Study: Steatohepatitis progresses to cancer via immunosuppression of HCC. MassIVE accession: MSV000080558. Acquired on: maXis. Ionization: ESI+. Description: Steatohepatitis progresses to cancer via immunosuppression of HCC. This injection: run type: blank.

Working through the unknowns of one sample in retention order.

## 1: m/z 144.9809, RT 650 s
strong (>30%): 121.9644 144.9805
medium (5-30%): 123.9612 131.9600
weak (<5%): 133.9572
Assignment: Likely inorganic or metal-containing ion.

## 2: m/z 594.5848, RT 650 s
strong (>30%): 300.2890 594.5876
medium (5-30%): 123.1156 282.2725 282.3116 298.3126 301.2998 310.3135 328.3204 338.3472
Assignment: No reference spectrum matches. Candidate ion formulas, none certain: C38H76NO3+ (39% of fragment height).

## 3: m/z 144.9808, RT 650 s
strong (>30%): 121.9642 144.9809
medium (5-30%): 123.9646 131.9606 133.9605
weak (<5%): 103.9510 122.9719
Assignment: Likely inorganic or metal-containing ion.

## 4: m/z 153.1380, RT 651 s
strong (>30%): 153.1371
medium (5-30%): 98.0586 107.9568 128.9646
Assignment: Ion formula probably C9H17N2+. This scan alone may not settle the call.

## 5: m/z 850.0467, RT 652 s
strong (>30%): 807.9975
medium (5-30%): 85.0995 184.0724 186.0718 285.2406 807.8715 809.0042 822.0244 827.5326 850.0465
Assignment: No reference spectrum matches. Formula: undetermined. Losses from the precursor: C3H6 to 807.9975.

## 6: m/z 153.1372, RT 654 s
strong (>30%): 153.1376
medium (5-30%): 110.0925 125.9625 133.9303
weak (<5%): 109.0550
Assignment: Ion formula probably C9H17N2+. This scan alone may not settle the call.

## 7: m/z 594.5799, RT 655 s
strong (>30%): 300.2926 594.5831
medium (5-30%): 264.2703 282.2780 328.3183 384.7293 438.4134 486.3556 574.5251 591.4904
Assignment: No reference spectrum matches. Candidate ion formulas, none certain: C38H76NO3+ (38% of fragment height).

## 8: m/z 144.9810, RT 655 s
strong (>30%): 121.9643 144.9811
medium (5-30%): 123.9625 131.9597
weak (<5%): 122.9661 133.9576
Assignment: Ion formula probably C2H7ClO3P+. This scan alone may not settle the call. Much of the strong signal is not assigned to this ion.

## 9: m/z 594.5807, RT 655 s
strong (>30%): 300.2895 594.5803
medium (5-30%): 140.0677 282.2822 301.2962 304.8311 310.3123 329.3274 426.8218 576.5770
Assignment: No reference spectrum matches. Candidate ion formulas, none certain: C38H76NO3+ (41% of fragment height).

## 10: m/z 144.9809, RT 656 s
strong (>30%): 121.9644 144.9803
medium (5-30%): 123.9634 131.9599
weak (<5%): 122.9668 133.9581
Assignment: Ion formula probably C2H7ClO3P+. This scan alone may not settle the call. Much of the strong signal is not assigned to this ion.

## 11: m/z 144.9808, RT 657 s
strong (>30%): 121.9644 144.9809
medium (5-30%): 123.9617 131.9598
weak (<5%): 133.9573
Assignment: Ion formula probably C2H7ClO3P+. This scan alone may not settle the call. Much of the strong signal is not assigned to this ion.

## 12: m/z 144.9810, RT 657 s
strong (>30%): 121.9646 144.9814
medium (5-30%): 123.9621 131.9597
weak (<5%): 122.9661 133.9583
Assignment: Ion formula probably C2H7ClO3P+. This scan alone may not settle the call. Much of the strong signal is not assigned to this ion.

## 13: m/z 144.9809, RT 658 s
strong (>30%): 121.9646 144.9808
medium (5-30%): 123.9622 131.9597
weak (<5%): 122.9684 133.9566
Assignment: Likely inorganic or metal-containing ion.

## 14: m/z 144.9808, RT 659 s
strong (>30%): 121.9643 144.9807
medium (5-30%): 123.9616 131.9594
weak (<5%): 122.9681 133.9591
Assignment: Ion formula probably C2H7ClO3P+. This scan alone may not settle the call. Much of the strong signal is not assigned to this ion.

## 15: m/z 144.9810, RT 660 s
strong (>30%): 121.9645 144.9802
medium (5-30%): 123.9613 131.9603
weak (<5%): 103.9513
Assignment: Ion formula probably C2H7ClO3P+. This scan alone may not settle the call. Much of the strong signal is not assigned to this ion.

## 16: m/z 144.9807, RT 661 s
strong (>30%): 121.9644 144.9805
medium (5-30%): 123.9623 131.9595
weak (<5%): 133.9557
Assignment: Ion formula probably C2H7ClO3P+. This scan alone may not settle the call. Much of the strong signal is not assigned to this ion.

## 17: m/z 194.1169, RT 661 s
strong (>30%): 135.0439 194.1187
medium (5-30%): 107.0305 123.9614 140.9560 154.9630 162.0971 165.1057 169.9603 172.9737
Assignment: Ion formula probably C11H16NO2+. This scan alone may not settle the call.

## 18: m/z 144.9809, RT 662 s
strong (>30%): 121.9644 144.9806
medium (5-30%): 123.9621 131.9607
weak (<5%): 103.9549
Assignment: Likely inorganic or metal-containing ion.

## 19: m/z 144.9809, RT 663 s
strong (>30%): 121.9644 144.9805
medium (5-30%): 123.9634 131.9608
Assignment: Likely inorganic or metal-containing ion.

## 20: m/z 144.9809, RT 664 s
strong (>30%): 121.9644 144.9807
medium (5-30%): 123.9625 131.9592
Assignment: Ion formula probably C2H7ClO3P+. This scan alone may not settle the call. Much of the strong signal is not assigned to this ion.

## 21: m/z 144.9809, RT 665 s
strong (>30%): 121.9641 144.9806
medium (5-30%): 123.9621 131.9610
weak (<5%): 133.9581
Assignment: Ion formula probably C2H7ClO3P+. This scan alone may not settle the call. Much of the strong signal is not assigned to this ion.

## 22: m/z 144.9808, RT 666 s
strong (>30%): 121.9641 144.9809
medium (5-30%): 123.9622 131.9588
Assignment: Ion formula probably C2H7ClO3P+. This scan alone may not settle the call. Much of the strong signal is not assigned to this ion.

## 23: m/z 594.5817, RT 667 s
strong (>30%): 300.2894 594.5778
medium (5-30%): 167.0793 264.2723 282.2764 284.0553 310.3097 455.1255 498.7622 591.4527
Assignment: Ion formula probably C38H76NO3+.

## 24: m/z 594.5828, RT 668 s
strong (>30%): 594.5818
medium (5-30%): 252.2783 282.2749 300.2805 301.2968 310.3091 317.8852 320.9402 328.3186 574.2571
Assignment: Ion formula probably C38H76NO3+.

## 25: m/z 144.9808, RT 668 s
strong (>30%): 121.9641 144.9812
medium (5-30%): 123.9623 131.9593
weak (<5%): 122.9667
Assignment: Ion formula probably C2H7ClO3P+. This scan alone may not settle the call. Much of the strong signal is not assigned to this ion.

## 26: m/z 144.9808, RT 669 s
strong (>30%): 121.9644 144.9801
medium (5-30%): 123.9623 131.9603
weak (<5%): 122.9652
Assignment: Ion formula probably C2H7ClO3P+. This scan alone may not settle the call. Much of the strong signal is not assigned to this ion.

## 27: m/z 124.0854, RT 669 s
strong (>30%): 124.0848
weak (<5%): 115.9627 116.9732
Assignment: Likely inorganic or metal-containing ion. This scan alone may not settle the call.

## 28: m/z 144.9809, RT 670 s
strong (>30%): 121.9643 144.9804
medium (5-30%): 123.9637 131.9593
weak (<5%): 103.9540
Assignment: Ion formula probably C2H7ClO3P+. This scan alone may not settle the call. Much of the strong signal is not assigned to this ion.

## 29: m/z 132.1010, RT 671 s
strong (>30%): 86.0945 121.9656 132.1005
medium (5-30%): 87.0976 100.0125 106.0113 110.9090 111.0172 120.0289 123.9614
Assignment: Composition C6H14NO2+; not identified further. This scan alone may not settle the call.

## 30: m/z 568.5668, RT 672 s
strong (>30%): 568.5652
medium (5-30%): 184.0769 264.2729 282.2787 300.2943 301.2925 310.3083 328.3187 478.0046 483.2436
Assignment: Composition C36H74NO3+; not identified further. This scan alone may not settle the call.
